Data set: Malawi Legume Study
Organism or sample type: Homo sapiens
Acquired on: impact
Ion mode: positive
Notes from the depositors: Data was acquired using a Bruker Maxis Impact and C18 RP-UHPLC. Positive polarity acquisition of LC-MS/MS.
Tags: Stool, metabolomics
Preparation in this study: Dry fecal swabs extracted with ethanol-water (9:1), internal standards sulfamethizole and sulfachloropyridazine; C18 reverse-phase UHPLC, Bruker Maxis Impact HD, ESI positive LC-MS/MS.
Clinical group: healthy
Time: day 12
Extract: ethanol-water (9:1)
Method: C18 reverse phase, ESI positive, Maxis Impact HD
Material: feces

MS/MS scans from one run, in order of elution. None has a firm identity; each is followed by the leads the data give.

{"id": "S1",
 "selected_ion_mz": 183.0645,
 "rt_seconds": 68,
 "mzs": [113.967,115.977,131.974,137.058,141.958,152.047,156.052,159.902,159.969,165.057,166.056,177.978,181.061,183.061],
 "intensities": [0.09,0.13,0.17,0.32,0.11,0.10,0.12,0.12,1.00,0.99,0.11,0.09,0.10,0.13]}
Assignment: Ion formula probably C9H11O4+. A better scan would help confirm this. Much of the strong signal is not assigned to this ion.

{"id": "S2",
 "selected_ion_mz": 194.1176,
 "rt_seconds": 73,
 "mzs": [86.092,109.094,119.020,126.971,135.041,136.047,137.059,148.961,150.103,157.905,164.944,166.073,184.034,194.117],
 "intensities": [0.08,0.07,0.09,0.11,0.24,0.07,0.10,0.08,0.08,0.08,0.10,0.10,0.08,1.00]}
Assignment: Ion formula C11H16NO2+; adduct and structure open. A better scan would help confirm this.

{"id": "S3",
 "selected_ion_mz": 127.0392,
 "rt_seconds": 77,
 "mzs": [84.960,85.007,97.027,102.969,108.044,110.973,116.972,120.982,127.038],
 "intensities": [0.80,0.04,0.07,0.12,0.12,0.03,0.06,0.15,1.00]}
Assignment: Ion formula probably C6H7O3+. A better scan would help confirm this. Much of the strong signal is not assigned to this ion.

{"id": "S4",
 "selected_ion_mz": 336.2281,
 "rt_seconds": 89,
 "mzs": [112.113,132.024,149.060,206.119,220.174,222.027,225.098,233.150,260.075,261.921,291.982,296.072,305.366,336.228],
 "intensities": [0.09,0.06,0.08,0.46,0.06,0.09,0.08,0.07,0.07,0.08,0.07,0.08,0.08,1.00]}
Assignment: Ion formula C18H30N3O3+; adduct and structure open. A better scan would help confirm this.

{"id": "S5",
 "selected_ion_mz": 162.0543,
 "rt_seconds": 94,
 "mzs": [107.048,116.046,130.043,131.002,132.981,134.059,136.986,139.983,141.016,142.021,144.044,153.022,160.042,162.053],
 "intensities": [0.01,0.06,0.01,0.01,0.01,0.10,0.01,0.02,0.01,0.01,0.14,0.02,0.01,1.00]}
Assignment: Likely formula C9H7NO2 ([M+H]+, ion C9H8NO2+). A better scan would help confirm this.
Peak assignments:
162.053 C9H8NO2+ precursor
144.044 C9H6NO+ (loss of H2O)
134.059 C8H8NO+ (loss of CO)
107.048 C7H7O+ (loss of C2HNO)
Chance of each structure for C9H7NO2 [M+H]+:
Jineol, Oc1cnc2c(O)cccc2c1: 6%
4,6-Dihydroxyquinoline, O=c1cc[nH]c2ccc(O)cc12: 4%
2-iminochromen-6-ol, N=c1ccc2cc(O)ccc2o1: 3%
not listed: 87%

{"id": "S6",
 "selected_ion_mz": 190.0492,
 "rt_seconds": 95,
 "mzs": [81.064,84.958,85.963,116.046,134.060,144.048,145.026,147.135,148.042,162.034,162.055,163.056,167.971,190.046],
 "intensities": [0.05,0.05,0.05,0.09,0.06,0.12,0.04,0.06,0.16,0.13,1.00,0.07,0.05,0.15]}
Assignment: Ion formula probably C10H8NO3+. A better scan would help confirm this.
Peak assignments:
162.055 C9H8NO2+ (loss of CO)
134.060 C8H8NO+ (loss of C2O2)
Chance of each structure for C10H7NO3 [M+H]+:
Kynurenic acid, O=C(O)c1cc(=O)c2ccccc2[nH]1: 10%
not listed: 90%

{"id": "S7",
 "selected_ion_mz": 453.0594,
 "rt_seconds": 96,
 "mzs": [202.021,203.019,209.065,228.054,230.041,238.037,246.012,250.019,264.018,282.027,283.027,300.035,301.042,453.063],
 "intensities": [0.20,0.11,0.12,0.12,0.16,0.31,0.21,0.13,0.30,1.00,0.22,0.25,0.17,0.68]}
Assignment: Tentative formulas, best first: C11H22N2O13PS+ (score 0.09, explains 100%).

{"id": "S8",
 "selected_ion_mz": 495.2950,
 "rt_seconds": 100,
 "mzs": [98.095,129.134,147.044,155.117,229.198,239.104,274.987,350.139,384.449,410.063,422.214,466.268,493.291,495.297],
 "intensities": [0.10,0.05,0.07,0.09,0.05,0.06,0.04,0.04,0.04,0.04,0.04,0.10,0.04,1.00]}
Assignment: Low-mass fragments fit 98.095 C6H12N+.

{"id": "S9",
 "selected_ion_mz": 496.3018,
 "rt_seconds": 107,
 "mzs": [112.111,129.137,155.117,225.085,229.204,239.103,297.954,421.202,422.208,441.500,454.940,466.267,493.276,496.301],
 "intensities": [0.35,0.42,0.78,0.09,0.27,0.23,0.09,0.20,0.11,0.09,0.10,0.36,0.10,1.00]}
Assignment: Low-mass fragments fit 129.137 C7H17N2+, 112.111 C7H14N+.

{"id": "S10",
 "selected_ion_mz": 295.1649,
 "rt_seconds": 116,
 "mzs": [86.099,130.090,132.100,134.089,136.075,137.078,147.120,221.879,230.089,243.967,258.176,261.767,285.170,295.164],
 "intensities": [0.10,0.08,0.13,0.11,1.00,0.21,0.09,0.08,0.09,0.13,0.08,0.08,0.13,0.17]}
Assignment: [M+H]+ of C15H22N2O4; a weak lead is H-Tyr-Leu-OH, CC(C)CC(NC(=O)C(N)Cc1ccc(O)cc1)C(=O)O or something close to it. Class: Carboxylic acids and derivatives.
Peak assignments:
295.164 C15H23N2O4+ precursor
136.075 C8H10NO+
132.100 C6H14NO2+
Chance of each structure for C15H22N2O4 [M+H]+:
H-Tyr-Leu-OH, CC(C)CC(NC(=O)C(N)Cc1ccc(O)cc1)C(=O)O: 14%
not listed: 86%

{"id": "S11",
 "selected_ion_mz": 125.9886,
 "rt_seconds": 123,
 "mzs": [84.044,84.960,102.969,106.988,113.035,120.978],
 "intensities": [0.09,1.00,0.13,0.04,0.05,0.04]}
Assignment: Reads as iron adduct ion (FeC3H6N2+). A better scan would help confirm this.

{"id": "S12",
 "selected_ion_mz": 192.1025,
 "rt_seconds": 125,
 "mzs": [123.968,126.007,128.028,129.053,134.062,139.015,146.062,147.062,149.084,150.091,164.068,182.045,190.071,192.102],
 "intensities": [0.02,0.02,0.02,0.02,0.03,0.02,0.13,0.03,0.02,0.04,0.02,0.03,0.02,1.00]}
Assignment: Ion formula probably C11H14NO2+.

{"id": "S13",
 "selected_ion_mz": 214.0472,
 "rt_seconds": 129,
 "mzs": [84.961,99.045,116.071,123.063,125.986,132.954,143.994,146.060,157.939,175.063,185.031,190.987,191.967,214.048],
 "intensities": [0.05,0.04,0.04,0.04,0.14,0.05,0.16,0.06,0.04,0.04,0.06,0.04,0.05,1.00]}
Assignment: Ion formula C10H9NNaO3+; adduct and structure open. Another ion of the same compound would help confirm this.

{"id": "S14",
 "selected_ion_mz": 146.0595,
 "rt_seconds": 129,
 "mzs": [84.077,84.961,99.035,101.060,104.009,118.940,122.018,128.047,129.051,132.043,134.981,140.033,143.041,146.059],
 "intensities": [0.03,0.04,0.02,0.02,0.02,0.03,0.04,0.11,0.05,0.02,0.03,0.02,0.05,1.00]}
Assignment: Ion formula C9H8NO+; adduct and structure open. A better scan would help confirm this.

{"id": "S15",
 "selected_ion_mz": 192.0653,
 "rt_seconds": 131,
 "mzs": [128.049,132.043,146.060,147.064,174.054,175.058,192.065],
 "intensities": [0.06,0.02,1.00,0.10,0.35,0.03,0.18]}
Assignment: Likely (2-oxo-2,3-dihydro-1H-indol-3-yl)acetic acid, O=C(O)CC1C(O)=Nc2ccccc21 (C10H9NO3, [M+H]+). Class: Indoles and derivatives.
Peak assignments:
192.065 C10H10NO3+ precursor
174.054 C10H8NO2+ (loss of H2O)
146.060 C9H8NO+ (loss of CH2O2)
128.049 C9H6N+ (loss of CH2O2 + H2O)
Chance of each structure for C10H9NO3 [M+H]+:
(2-oxo-2,3-dihydro-1H-indol-3-yl)acetic acid, O=C(O)CC1C(O)=Nc2ccccc21: 78%
4-hydroxy-1,2-dihydroquinoline-2-carboxylic acid, O=C(O)C1C=C(O)c2ccccc2N1: 3%
not listed: 19%
